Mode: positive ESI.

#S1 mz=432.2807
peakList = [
    (432.2799,2,"C18H42NO10+ precursor"),
    (415.2530,41,"C18H39O10+ loss of NH3"),
    (371.2269,3),
    (327.2013,3),
    (221.1383,6,"C10H21O5+"),
    (177.1121,22,"C8H17O4+"),
    (133.0859,58,"C6H13O3+"),
    (107.0705,2),
    (89.0597,100,"C4H9O2+"),
    (87.0442,6,"C4H7O2+"),
    (86.0963,4),
    (73.0647,1),
    (72.0809,2),
    (70.0651,3)
]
Likely Nonaethylene glycol, OCCOCCOCCOCCOCCOCCOCCOCCOCCO (C18H38O10, [M+NH4]+). Class: Organooxygen compounds. Eluted at 4.0 min.
Structure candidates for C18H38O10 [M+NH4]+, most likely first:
- Nonaethylene glycol, OCCOCCOCCOCCOCCOCCOCCOCCOCCO, p=88%
- other, p=12%

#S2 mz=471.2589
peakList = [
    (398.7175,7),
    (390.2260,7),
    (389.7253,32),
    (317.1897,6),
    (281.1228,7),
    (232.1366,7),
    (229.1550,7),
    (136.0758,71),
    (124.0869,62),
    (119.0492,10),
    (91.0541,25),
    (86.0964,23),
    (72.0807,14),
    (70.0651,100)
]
Small ions: 136.0758 C8H10NO+, 124.0869 C6H10N3+, 91.0541 C7H7+, 86.0964 C5H12N+, 72.0807 C4H10N+, 70.0651 C4H8N+. Formula: undetermined. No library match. Eluted at 4.0 min.

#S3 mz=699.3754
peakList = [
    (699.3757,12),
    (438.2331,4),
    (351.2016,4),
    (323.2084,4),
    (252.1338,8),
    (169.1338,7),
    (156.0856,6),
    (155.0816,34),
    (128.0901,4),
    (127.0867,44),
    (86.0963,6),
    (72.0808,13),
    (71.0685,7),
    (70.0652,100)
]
Ion C31H52N7O11+, likely [M+H]+ of C31H51N7O11; structure open. What was isolated is the M+1 isotope of that ion. Eluted at 4.0 min.

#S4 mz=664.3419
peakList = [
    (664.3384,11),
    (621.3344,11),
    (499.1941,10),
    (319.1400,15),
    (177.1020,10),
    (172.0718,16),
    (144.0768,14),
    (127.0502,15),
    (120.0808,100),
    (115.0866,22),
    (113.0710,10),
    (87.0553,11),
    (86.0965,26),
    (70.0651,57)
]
Mass differences fit HNCO to 621.3344. Small ions: 172.0718 C6H10N3O3+, 144.0768 C5H10N3O2+, 127.0502 C5H7N2O2+, 120.0808 C8H10N+, 115.0866 C5H11N2O+, 113.0710 C5H9N2O+, 87.0553 C3H7N2O+, 86.0965 C5H12N+, 70.0651 C4H8N+. Formula: undetermined. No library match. Eluted at 4.0 min.

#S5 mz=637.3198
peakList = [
    (637.3195,14,"C29H45N6O10+ precursor"),
    (328.1852,10),
    (229.1180,8,"C10H17N2O4+"),
    (228.1330,8),
    (223.1070,9,"C11H15N2O3+"),
    (201.1235,12,"C9H17N2O3+"),
    (185.1646,14,"C10H21N2O+"),
    (185.0557,7,"C7H9N2O4+"),
    (166.0863,16,"C9H12NO2+"),
    (136.0756,8,"C8H10NO+"),
    (120.0808,26,"C8H10N+"),
    (86.0964,100,"C5H12N+"),
    (72.0808,58,"C4H10N+"),
    (70.0651,14,"C4H8N+")
]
Best ion formula, uncertain: C29H45N6O10+. Eluted at 4.0 min.

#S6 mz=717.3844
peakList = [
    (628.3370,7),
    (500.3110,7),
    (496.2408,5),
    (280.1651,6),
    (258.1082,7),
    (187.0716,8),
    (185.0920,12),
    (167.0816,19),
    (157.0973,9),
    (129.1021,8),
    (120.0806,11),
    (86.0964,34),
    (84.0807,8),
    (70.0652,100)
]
Ion C31H54N7O12+, likely [M+H]+ of C31H53N7O12; structure open. What was isolated is the M+1 isotope of that ion. Eluted at 4.0 min.

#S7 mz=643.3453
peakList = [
    (643.3447,35,"C32H47N6O8+ precursor"),
    (480.2766,11),
    (383.2300,10,"C18H31N4O5+"),
    (286.1758,4),
    (261.1223,8),
    (233.1280,10,"C13H17N2O2+"),
    (229.1551,15,"C11H21N2O3+"),
    (155.0813,6,"C7H11N2O2+"),
    (136.0758,41,"C8H10NO+"),
    (127.0868,5,"C6H11N2O+"),
    (98.0601,6,"C5H8NO+"),
    (86.0964,15,"C5H12N+"),
    (84.0809,4,"C5H10N+"),
    (70.0652,100,"C4H8N+")
]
Ion C32H47N6O8+, likely [M+H]+ of C32H46N6O8; structure open. Class: Polypeptides. A better scan would help confirm this. Eluted at 4.1 min.
Structure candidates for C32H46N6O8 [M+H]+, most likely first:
- CCC(C)C(NC(=O)C1CCCN1C(=O)CNC(=O)C1CCCN1C(=O)C1CCCN1C(=O)C(N)Cc1ccc(O)cc1)C(=O)O (in silico), p=7%
- CC(C)CC(NC(=O)C1CCCN1C(=O)CNC(=O)C1CCCN1C(=O)C1CCCN1C(=O)C(N)Cc1ccc(O)cc1)C(=O)O (in silico), p=6%
- other, p=87%

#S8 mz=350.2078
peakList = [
    (283.9045,1),
    (279.1694,3),
    (219.1128,19,"C12H15N2O2+"),
    (217.2771,1),
    (211.1733,1),
    (191.1178,38,"C11H15N2O+"),
    (186.2174,1),
    (132.1019,4,"C6H14NO2+"),
    (120.0808,100,"C8H10N+"),
    (103.0544,1),
    (97.9275,1),
    (86.0964,11,"C5H12N+"),
    (69.0701,1)
]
[M+H]+ of C18H27N3O4; a weak lead is Ala-Phe-Ile, CCC(C)C(NC(=O)C(Cc1ccccc1)NC(=O)C(C)N)C(=O)O or something close to it. Eluted at 4.1 min.
Structure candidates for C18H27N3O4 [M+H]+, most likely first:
- Ala-Phe-Leu, CC(C)CC(NC(=O)C(Cc1ccccc1)NC(=O)C(C)N)C(=O)O, p=16%
- Ala-Phe-Ile, CCC(C)C(NC(=O)C(Cc1ccccc1)NC(=O)C(C)N)C(=O)O, p=12%
- other, p=72%

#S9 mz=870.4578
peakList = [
    (739.3627,8),
    (628.3301,29),
    (497.2356,7),
    (398.1667,14),
    (287.1353,9),
    (270.1085,10,"C11H16N3O5+"),
    (269.1243,6,"C11H17N4O4+"),
    (213.0870,26,"C9H13N2O4+"),
    (185.0920,11,"C8H13N2O3+"),
    (183.1129,6,"C9H15N2O2+"),
    (86.0964,11,"C5H12N+"),
    (84.0444,11,"C4H6NO+"),
    (72.0807,6,"C4H10N+"),
    (70.0652,100,"C4H8N+")
]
Ion C38H64N9O14+, likely [M+H]+ of C38H63N9O14; structure open. Eluted at 4.1 min.

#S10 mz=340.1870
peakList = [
    (225.1231,2),
    (197.1285,13,"C10H17N2O2+"),
    (141.0654,1),
    (129.0658,1),
    (116.0707,100,"C5H10NO2+"),
    (86.0964,28,"C5H12N+"),
    (84.0444,15,"C4H6NO+"),
    (70.0652,44,"C4H8N+")
]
[M+H]+ of C16H25N3O5; a weak lead is CCC(C)C(NC(=O)C1CCC(=O)N1)C(=O)N1CCCC1C(=O)O or something close to it. Eluted at 4.2 min.
Structure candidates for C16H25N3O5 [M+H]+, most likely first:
- CCC(C)C(NC(=O)C1CCC(=O)N1)C(=O)N1CCCC1C(=O)O, p=60%
- CC(C)CC(NC(=O)C1CCC(=O)N1)C(=O)N1CCCC1C(=O)O, p=11%
- other, p=29%

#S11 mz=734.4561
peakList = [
    (734.4551,49,"C35H60N9O8+ precursor"),
    (603.3621,21),
    (550.3344,39,"C26H44N7O6+"),
    (490.2772,23,"C23H36N7O5+"),
    (419.2395,16),
    (306.1558,15),
    (235.1188,100,"C11H15N4O2+"),
    (209.1033,17,"C9H13N4O2+"),
    (207.1241,26,"C10H15N4O+"),
    (166.0610,25,"C7H8N3O2+"),
    (162.1026,14,"C9H12N3+"),
    (110.0713,80,"C5H8N3+"),
    (86.0964,27,"C5H12N+"),
    (70.0652,87,"C4H8N+")
]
Ion C35H60N9O8+, likely [M+H]+ of C35H59N9O8; structure open. Eluted at 4.2 min.

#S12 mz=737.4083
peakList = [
    (618.3481,13,"C31H48N5O8+"),
    (505.2628,13),
    (342.2022,13,"C16H28N3O5+"),
    (277.1544,8,"C15H21N2O3+"),
    (265.1186,8),
    (243.1347,9),
    (215.1394,13,"C10H19N2O3+"),
    (213.1595,27,"C11H21N2O2+"),
    (185.1650,46,"C10H21N2O+"),
    (136.0758,49,"C8H10NO+"),
    (86.0965,100,"C5H12N+"),
    (84.0444,12,"C4H6NO+"),
    (72.0808,74,"C4H10N+"),
    (70.0651,38,"C4H8N+")
]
Ion C35H57N6O11+, likely [M+H]+ of C35H56N6O11; structure open. Eluted at 4.2 min.

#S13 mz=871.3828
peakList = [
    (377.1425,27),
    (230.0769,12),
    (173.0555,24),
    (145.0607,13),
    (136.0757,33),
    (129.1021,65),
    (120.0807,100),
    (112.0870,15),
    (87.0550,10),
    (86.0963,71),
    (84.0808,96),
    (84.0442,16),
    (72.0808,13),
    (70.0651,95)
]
Small ions: 173.0555 C6H9N2O4+, 145.0607 C5H9N2O3+, 136.0757 C8H10NO+, 129.1021 C6H13N2O+, 120.0807 C8H10N+, 112.0870 C5H10N3+, 87.0550 C3H7N2O+, 86.0963 C5H12N+, 84.0808 C5H10N+, 84.0442 C4H6NO+, 72.0808 C4H10N+, 70.0651 C4H8N+. Formula: undetermined. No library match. Eluted at 4.2 min.

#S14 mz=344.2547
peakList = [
    (344.2546,1,"C17H34N3O4+ precursor"),
    (245.1860,4,"C12H25N2O3+ loss of C5H9NO"),
    (231.1698,5,"C11H23N2O3+"),
    (227.1754,17,"C12H23N2O2+"),
    (213.1596,12,"C11H21N2O2+"),
    (199.1804,20,"C11H23N2O+"),
    (185.1648,18,"C10H21N2O+"),
    (118.0859,1),
    (86.0964,100,"C5H12N+"),
    (72.0808,33,"C4H10N+"),
    (55.0545,2)
]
[M+H]+ of C17H33N3O4; a weak lead is Val-Leu-Ile, CCC(C)C(NC(=O)C(CC(C)C)NC(=O)C(N)C(C)C)C(=O)O or something close to it. Eluted at 4.2 min.

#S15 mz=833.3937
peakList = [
    (833.3900,19,"C40H53N10O10+ precursor"),
    (571.2620,12,"C26H35N8O7+"),
    (389.1556,11),
    (295.1512,8),
    (278.1243,11),
    (263.1382,5,"C14H19N2O3+"),
    (252.1455,11,"C11H18N5O2+"),
    (234.1345,6),
    (205.1088,6,"C10H13N4O+"),
    (155.0925,14,"C6H11N4O+"),
    (120.0804,5,"C8H10N+"),
    (110.0713,100,"C5H8N3+"),
    (83.0604,7,"C4H7N2+"),
    (70.0652,29,"C4H8N+")
]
Ion C40H53N10O10+, likely [M+H]+ of C40H52N10O10; structure open. Eluted at 4.2 min.
Structure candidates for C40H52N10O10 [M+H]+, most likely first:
- NC(=O)NCCCC(NC(=O)C(N)Cc1cnc[nH]1)C(=O)NC(CCC(=O)O)C(=O)NC(Cc1ccccc1)C(=O)N1CCCC1C(=O)NC(Cc1ccccc1)C(=O)O (in silico), p=20%
- other, p=80%

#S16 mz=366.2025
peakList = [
    (279.1700,2),
    (201.1232,35,"C9H17N2O3+"),
    (173.1284,100,"C8H17N2O2+"),
    (166.0862,15,"C9H12NO2+"),
    (128.1070,9,"C7H14NO+"),
    (120.0808,23,"C8H10N+"),
    (87.0553,16,"C3H7N2O+"),
    (86.0964,69,"C5H12N+"),
    (72.0444,1),
    (70.0651,1),
    (70.0287,1),
    (60.0446,20,"C2H6NO+")
]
[M+H]+ of C18H27N3O5; a weak lead is Ser-Leu-Phe, CC(C)CC(NC(=O)C(N)CO)C(=O)NC(Cc1ccccc1)C(=O)O or something close to it. Eluted at 4.2 min.
Structure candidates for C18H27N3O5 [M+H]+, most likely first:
- Ser-Leu-Phe, CC(C)CC(NC(=O)C(N)CO)C(=O)NC(Cc1ccccc1)C(=O)O, p=26%
- Ser-Ile-Phe, CCC(C)C(NC(=O)C(N)CO)C(=O)NC(Cc1ccccc1)C(=O)O, p=7%
- other, p=67%

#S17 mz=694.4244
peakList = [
    (694.4233,54,"C32H56N9O8+ precursor"),
    (563.3292,12,"C26H43N8O6+"),
    (492.2923,11,"C23H38N7O5+"),
    (379.2081,6),
    (361.1975,20),
    (251.1499,24),
    (242.1497,8,"C11H20N3O3+"),
    (223.1550,24),
    (178.1338,26,"C10H16N3+"),
    (110.0713,100,"C5H8N3+"),
    (95.0604,8,"C5H7N2+"),
    (86.0964,23,"C5H12N+"),
    (83.0604,7,"C4H7N2+"),
    (70.0651,7,"C4H8N+")
]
Ion C32H56N9O8+, likely [M+H]+ of C32H55N9O8; structure open. Eluted at 4.2 min.

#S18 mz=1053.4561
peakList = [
    (833.3605,17),
    (300.1552,13),
    (240.0972,19,"C10H14N3O4+"),
    (235.1073,37,"C12H15N2O3+"),
    (185.1285,26,"C9H17N2O2+"),
    (157.1333,47,"C8H17N2O+"),
    (129.0657,17,"C5H9N2O2+"),
    (120.0807,96,"C8H10N+"),
    (104.0529,16,"C4H10NS+"),
    (102.0550,25,"C4H8NO2+"),
    (101.0708,13,"C4H9N2O+"),
    (86.0964,100,"C5H12N+"),
    (84.0443,56,"C4H6NO+"),
    (56.0497,17,"C3H6N+")
]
Best ion formula, uncertain: C45H69N10O17S+. Eluted at 4.2 min.

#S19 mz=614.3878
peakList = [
    (483.2917,37,"C22H39N6O6+"),
    (455.2966,12,"C21H39N6O5+"),
    (384.2231,58,"C17H30N5O5+"),
    (313.1869,38),
    (200.1026,17,"C8H14N3O3+"),
    (185.1283,20,"C9H17N2O2+"),
    (172.1083,14,"C7H14N3O2+"),
    (157.1335,51,"C8H17N2O+"),
    (155.0814,20,"C7H11N2O2+"),
    (154.0973,12,"C7H12N3O+"),
    (101.0710,91,"C4H9N2O+"),
    (86.0964,100,"C5H12N+"),
    (84.0444,68,"C4H6NO+"),
    (72.0808,41,"C4H10N+")
]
[M+H]+ of C28H51N7O8; a weak lead is CCC(C)C(NC(=O)C(NC(=O)C(C)NC(=O)C(C)N)C(C)C)C(=O)NC(CCC(N)=O)C(=O)NC(CC(C)C)C(=O)O or something close to it. Class: Carboxylic acids and derivatives. Eluted at 4.2 min.

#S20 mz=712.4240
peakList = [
    (712.4209,4,"C33H58N7O10+ precursor"),
    (510.2914,3),
    (486.2555,68,"C21H36N5O8+"),
    (397.2078,10),
    (369.2133,4),
    (284.1237,30,"C12H18N3O5+"),
    (256.1296,6),
    (197.1289,4),
    (155.0815,45,"C7H11N2O2+"),
    (127.0866,18,"C6H11N2O+"),
    (102.0550,8,"C4H8NO2+"),
    (86.0964,39,"C5H12N+"),
    (84.0442,5,"C4H6NO+"),
    (70.0651,100,"C4H8N+")
]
Ion C33H58N7O10+, likely [M+H]+ of C33H57N7O10; structure open. Eluted at 4.2 min.

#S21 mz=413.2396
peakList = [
    (282.1446,9,"C13H20N3O4+"),
    (254.1496,10,"C12H20N3O3+"),
    (231.1702,8,"C11H23N2O3+"),
    (229.1543,6,"C11H21N2O3+"),
    (183.0764,3),
    (155.0814,6,"C7H11N2O2+"),
    (132.1019,14,"C6H14NO2+"),
    (86.0964,31,"C5H12N+"),
    (84.0444,3),
    (72.0808,100,"C4H10N+"),
    (70.0652,7,"C4H8N+"),
    (55.0545,7,"C4H7+")
]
Ion C19H33N4O6+, likely [M+H]+ of C19H32N4O6; structure open. Eluted at 4.3 min.

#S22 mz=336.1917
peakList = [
    (321.9587,2),
    (321.7570,2),
    (204.1239,5,"C9H18NO4+"),
    (171.1127,31,"C8H15N2O2+"),
    (166.0861,39,"C9H12NO2+"),
    (143.1178,89,"C7H15N2O+"),
    (136.0618,5),
    (120.0807,53,"C8H10N+"),
    (86.0964,100,"C5H12N+"),
    (51.9580,1)
]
[M+H]+ of C17H25N3O4; a weak lead is Gly-Leu-Phe, CC(C)CC(NC(=O)CN)C(=O)NC(Cc1ccccc1)C(=O)O or something close to it. Eluted at 4.3 min.
Structure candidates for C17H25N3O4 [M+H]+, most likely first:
- Gly-Ile-Phe, CCC(C)C(NC(=O)CN)C(=O)NC(Cc1ccccc1)C(=O)O, p=22%
- Gly-Leu-Phe, CC(C)CC(NC(=O)CN)C(=O)NC(Cc1ccccc1)C(=O)O, p=19%
- other, p=59%

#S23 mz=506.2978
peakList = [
    (506.2975,11,"C25H40N5O6+ precursor"),
    (341.2177,19,"C16H29N4O4+"),
    (313.2226,19,"C15H29N4O3+"),
    (294.1444,12,"C14H20N3O4+"),
    (270.1806,31,"C13H24N3O3+"),
    (213.1596,33,"C11H21N2O2+"),
    (185.1649,45,"C10H21N2O+"),
    (171.1127,12,"C8H15N2O2+"),
    (166.0862,47,"C9H12NO2+"),
    (120.0808,55,"C8H10N+"),
    (101.0709,15,"C4H9N2O+"),
    (86.0964,79,"C5H12N+"),
    (72.0808,100,"C4H10N+"),
    (70.0652,12,"C4H8N+")
]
Ion C25H40N5O6+, likely [M+H]+ of C25H39N5O6; structure open. Eluted at 4.3 min.

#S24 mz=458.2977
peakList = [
    (341.2182,8,"C16H29N4O4+"),
    (282.1444,11,"C13H20N3O4+"),
    (254.1505,8,"C12H20N3O3+"),
    (231.1706,13,"C11H23N2O3+"),
    (229.1547,9,"C11H21N2O3+"),
    (228.1340,15,"C10H18N3O3+"),
    (200.1393,23,"C9H18N3O2+"),
    (183.1132,7,"C9H15N2O2+"),
    (155.1176,11,"C8H15N2O+"),
    (141.1019,9,"C7H13N2O+"),
    (132.1019,12,"C6H14NO2+"),
    (86.0964,100,"C5H12N+"),
    (72.0808,80,"C4H10N+"),
    (70.0651,35,"C4H8N+")
]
Ion C21H40N5O6+, likely [M+H]+ of C21H39N5O6; structure open. Eluted at 4.3 min.

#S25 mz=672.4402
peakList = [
    (672.4393,100,"C30H58N9O8+ precursor"),
    (415.2337,14,"C21H35O8+"),
    (282.1926,6,"C13H24N5O2+"),
    (211.1437,5,"C11H19N2O2+"),
    (197.1032,16,"C8H13N4O2+"),
    (183.1490,8,"C10H19N2O+"),
    (169.1083,24,"C7H13N4O+"),
    (155.0814,6,"C7H11N2O2+"),
    (154.0975,5,"C7H12N3O+"),
    (129.0658,5,"C5H9N2O2+"),
    (112.0869,14,"C5H10N3+"),
    (86.0964,25,"C5H12N+"),
    (84.0444,8,"C4H6NO+"),
    (70.0652,51,"C4H8N+")
]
Best ion formula, uncertain: C30H58N9O8+. Eluted at 4.3 min.

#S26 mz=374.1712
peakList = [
    (259.1074,2),
    (231.1130,15,"C13H15N2O2+"),
    (186.0914,4,"C12H12NO+"),
    (158.1172,2),
    (120.0807,39,"C8H10N+"),
    (116.1070,2),
    (116.0706,100,"C5H10NO2+"),
    (110.9065,1),
    (86.0963,3),
    (84.0444,13,"C4H6NO+"),
    (83.0490,11,"C5H7O+"),
    (72.0807,3),
    (70.0652,46,"C4H8N+"),
    (55.0544,1)
]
[M+H]+ of C19H23N3O5; a weak lead is O=C1CCC(C(=O)NC(Cc2ccccc2)C(=O)N2CCCC2C(=O)O)N1 or something close to it. Eluted at 4.3 min.
Structure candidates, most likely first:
- O=C1CCC(C(=O)NC(Cc2ccccc2)C(=O)N2CCCC2C(=O)O)N1 as [M+H]+, p=61%
- Glu-Phe-Pro, NC(CCC(=O)O)C(=O)NC(Cc1ccccc1)C(=O)N1CCCC1C(=O)O as [M+H-H2O]+, p=8%
- other, p=31%

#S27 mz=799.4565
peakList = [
    (613.3530,15),
    (595.3415,10),
    (399.2225,13),
    (300.1550,18,"C13H22N3O5+"),
    (216.1415,7),
    (215.1391,33,"C10H19N2O3+"),
    (187.1078,19,"C8H15N2O3+"),
    (187.0714,11,"C7H11N2O4+"),
    (185.1649,9,"C10H21N2O+"),
    (159.0767,11,"C6H11N2O3+"),
    (143.1181,8,"C7H15N2O+"),
    (86.0964,80,"C5H12N+"),
    (72.0808,28,"C4H10N+"),
    (70.0651,100,"C4H8N+")
]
Ion C36H63N8O12+, likely [M+H]+ of C36H62N8O12; structure open. Eluted at 4.3 min.

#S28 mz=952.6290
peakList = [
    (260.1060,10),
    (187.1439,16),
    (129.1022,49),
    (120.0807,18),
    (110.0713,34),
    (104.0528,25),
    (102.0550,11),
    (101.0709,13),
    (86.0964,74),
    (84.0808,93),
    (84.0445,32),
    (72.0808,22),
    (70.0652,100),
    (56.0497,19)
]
Small ions: 129.1022 C6H13N2O+, 120.0807 C8H10N+, 110.0713 C5H8N3+, 102.0550 C4H8NO2+, 101.0709 C4H9N2O+, 86.0964 C5H12N+, 84.0808 C5H10N+, 84.0445 C4H6NO+, 72.0808 C4H10N+, 70.0652 C4H8N+, 56.0497 C3H6N+. Formula: undetermined. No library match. Eluted at 4.4 min.

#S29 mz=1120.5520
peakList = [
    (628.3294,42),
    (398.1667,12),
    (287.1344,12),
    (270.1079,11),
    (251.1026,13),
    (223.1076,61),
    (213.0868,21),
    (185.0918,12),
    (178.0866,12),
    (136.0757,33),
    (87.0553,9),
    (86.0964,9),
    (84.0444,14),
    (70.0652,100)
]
Small ions: 136.0757 C8H10NO+, 87.0553 C3H7N2O+, 86.0964 C5H12N+, 84.0444 C4H6NO+, 70.0652 C4H8N+. Formula: undetermined. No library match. Eluted at 4.4 min.

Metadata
Organism or sample type: Homo sapiens
MS platform: Q Exactive
Clinical group: cystic fibrosis
Treatment: before Trikafta
Study: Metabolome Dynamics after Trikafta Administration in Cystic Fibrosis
